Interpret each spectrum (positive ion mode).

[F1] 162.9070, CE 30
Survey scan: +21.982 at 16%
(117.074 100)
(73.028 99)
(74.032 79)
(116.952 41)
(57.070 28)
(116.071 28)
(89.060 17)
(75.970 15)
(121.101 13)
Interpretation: No confident match or formula. Retention 23.3 min.

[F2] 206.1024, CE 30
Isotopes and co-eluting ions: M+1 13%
(73.028 100) "C3H5O2+ loss of C5H11NO3"
(206.102 86) "C8H16NO5+ (precursor)"
(160.097 75) "C7H14NO3+ loss of CH2O2"
(88.076 13) "C4H10NO+ loss of C4H6O4"
(118.949 11)
(116.053 10)
(114.092 10) "C6H12NO+ loss of C2H4O4"
(182.951 9)
(114.083 6)
Interpretation: Likely formula C8H15NO5 ([M+H]+, ion C8H16NO5+). Confidence 0.88. Retention 23.3 min.
Chance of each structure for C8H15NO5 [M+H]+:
- O=COCCN(CCO)CCOC=O (in silico) 0.12
- something else 0.88

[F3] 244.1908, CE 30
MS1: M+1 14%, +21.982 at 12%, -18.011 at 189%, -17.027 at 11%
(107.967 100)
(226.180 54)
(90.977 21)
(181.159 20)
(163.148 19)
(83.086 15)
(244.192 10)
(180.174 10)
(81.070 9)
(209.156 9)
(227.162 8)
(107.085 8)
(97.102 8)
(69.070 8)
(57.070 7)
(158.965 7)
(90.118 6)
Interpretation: Likely formula C13H25NO3 ([M+H]+, ion C13H26NO3+). Retention 23.3 min.

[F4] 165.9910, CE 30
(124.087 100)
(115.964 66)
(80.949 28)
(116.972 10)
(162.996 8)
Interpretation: Likely inorganic or metal-containing ion. Confidence 0.80. Retention 23.3 min.

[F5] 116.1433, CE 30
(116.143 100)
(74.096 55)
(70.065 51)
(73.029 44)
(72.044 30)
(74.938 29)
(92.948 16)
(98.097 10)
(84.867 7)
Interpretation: Tentative composition C7H18N+. The spectrum may be mixed. Retention 23.3 min.

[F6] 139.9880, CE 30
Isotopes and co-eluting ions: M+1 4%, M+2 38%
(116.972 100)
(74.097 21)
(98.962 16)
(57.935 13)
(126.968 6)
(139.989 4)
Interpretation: Likely inorganic or metal-containing ion. Confidence 0.80. Retention 23.3 min.

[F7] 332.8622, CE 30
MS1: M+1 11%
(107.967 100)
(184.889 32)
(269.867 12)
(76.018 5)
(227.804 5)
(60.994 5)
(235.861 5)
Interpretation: Likely inorganic or metal-containing ion. Confidence 0.80. Retention 23.3 min.

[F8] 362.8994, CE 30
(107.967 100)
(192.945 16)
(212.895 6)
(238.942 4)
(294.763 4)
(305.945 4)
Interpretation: Likely inorganic or metal-containing ion. Confidence 0.65. Retention 23.3 min.

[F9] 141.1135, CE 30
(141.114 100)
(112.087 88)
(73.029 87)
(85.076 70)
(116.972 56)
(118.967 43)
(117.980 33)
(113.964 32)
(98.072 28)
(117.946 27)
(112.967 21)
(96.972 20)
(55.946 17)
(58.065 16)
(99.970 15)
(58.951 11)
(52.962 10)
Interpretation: Best structure, with high confidence: Methenamine, C1N2CN3CN1CN(C2)C3 (C6H12N4, [M+H]+). The spectrum may be mixed. Retention 23.3 min.

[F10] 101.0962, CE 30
(55.055 100) "C4H7+ loss of C2H6O"
(83.086 88) "C6H11+ loss of H2O"
(59.049 54) "C3H7O+ loss of C3H6"
(59.931 36)
(89.002 24)
(72.081 22)
(56.965 22)
(101.096 22) "C6H13O+ (precursor)"
(79.018 21)
(57.070 19) "C4H9+ loss of C2H4O"
(70.013 18)
(80.918 10)
Interpretation: Likely formula C6H12O ([M+H]+, ion C6H13O+). Confidence 0.90. The spectrum may be mixed. Retention 23.4 min.
Chance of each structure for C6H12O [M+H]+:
- Methyl isobutyl ketone, CC(=O)CC(C)C 0.34
- 3-Hexen-1-ol, CCC=CCCO 0.03
- Ethyl isopropyl ketone, CCC(=O)C(C)C 0.03
- something else 0.60

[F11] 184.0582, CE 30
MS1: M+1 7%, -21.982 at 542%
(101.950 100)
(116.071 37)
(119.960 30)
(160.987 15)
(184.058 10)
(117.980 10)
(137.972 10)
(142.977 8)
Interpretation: Likely inorganic or metal-containing ion. Confidence 0.80. Retention 23.4 min.

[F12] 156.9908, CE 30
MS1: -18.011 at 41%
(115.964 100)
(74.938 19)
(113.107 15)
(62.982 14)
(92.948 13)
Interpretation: Likely inorganic or metal-containing ion. Confidence 0.80. Retention 23.4 min.

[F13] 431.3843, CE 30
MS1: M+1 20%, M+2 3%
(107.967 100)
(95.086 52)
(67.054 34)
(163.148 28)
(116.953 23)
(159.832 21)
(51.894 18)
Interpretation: Low-mass fragments fit 163.148 C12H19+, 95.086 C7H11+, 67.054 C5H7+. Retention 23.4 min.

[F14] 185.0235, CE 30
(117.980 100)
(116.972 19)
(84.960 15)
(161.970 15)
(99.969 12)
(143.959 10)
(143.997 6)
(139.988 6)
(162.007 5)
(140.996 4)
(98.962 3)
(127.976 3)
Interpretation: Likely inorganic or metal-containing ion. This scan alone may not settle the call. Confidence 0.78. The spectrum may be mixed. Retention 23.4 min.

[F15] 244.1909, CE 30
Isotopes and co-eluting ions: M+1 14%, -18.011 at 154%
(107.967 100)
(226.180 53) "C13H24NO2+ loss of H2O"
(163.148 27) "C12H19+ loss of CH7NO3"
(90.977 27)
(83.086 24) "C6H11+ loss of C7H15NO3"
(181.159 21) "C12H21O+ loss of CH5NO2"
(81.070 14) "C6H9+ loss of C7H17NO3"
(97.102 14) "C7H13+ loss of C6H13NO3"
(244.191 9) "C13H26NO3+ (precursor)"
(180.174 8) "C12H22N+ loss of CH2O2 + H2O"
(212.797 8)
(137.954 8)
Interpretation: Likely formula C13H25NO3 ([M+H]+, ion C13H26NO3+). Confidence 0.92. Retention 23.4 min.
Chance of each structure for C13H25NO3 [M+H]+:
- 13-amino-13-oxotridecanoic acid, NC(=O)CCCCCCCCCCCC(=O)O (in silico) 0.12
- something else 0.88

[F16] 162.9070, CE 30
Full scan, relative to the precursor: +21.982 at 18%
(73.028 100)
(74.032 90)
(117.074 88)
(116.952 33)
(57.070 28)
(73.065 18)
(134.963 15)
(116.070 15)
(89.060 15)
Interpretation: Not annotated. Retention 23.4 min.

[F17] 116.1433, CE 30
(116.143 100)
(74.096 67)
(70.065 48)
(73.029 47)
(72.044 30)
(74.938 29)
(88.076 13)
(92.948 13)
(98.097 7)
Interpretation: Tentative composition C7H18N+. The spectrum may be mixed. Retention 23.4 min.

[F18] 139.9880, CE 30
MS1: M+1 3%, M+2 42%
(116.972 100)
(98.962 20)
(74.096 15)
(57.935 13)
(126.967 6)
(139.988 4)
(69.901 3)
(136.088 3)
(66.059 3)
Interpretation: Likely inorganic or metal-containing ion. This scan alone may not settle the call. Confidence 0.78. Retention 23.4 min.

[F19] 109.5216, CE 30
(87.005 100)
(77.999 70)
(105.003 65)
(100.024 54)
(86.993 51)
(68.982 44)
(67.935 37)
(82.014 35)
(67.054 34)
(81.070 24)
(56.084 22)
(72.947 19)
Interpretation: Unassigned. The spectrum may be mixed. Retention 23.4 min.

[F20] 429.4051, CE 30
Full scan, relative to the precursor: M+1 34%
(338.343 100) "C22H44NO+ loss of C3H9NO2"
(107.967 31)
(262.118 13)
(265.148 11)
(380.059 10)
(427.492 10)
(202.004 10)
(89.867 9)
Interpretation: Tentative composition C25H53N2O3+. Confidence 0.51. Retention 23.4 min.

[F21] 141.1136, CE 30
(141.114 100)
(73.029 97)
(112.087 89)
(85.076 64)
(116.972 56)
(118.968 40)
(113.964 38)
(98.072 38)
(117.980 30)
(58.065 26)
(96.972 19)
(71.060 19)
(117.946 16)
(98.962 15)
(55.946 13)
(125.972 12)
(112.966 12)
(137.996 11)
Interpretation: The ion is C6H13N4+. The spectrum may be mixed. Retention 23.4 min.

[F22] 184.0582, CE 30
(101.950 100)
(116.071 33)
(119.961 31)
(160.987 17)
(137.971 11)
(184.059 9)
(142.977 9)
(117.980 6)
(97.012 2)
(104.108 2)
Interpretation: Likely inorganic or metal-containing ion. Confidence 0.80. The spectrum may be mixed. Retention 23.4 min.

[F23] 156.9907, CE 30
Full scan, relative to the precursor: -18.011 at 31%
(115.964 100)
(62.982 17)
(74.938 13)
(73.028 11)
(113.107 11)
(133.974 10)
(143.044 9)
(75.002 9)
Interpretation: Likely inorganic or metal-containing ion. Confidence 0.80. Retention 23.5 min.

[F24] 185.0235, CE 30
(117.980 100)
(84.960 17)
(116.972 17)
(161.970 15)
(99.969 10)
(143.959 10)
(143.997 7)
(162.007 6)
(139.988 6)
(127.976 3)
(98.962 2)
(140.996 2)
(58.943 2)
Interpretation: Likely inorganic or metal-containing ion. Confidence 0.80. The spectrum may be mixed. Retention 23.5 min.

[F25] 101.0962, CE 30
(83.086 100) "C6H11+ loss of H2O"
(55.055 94) "C4H7+ loss of C2H6O"
(59.049 69) "C3H7O+ loss of C3H6"
(56.965 42)
(59.931 40)
(89.002 38)
(57.070 32) "C4H9+ loss of C2H4O"
(70.013 32)
(101.096 23) "C6H13O+ (precursor)"
(72.081 21)
Interpretation: Likely formula C6H12O ([M+H]+, ion C6H13O+). Confidence 0.90. The spectrum may be mixed. Retention 23.5 min.
Chance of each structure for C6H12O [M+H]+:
- Methyl isobutyl ketone, CC(=O)CC(C)C 0.34
- 3-Hexen-1-ol, CCC=CCCO 0.03
- Ethyl isopropyl ketone, CCC(=O)C(C)C 0.03
- something else 0.60

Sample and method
Acquired on: Thermo Q Exactive Orbitrap
Run type: pooled QC
This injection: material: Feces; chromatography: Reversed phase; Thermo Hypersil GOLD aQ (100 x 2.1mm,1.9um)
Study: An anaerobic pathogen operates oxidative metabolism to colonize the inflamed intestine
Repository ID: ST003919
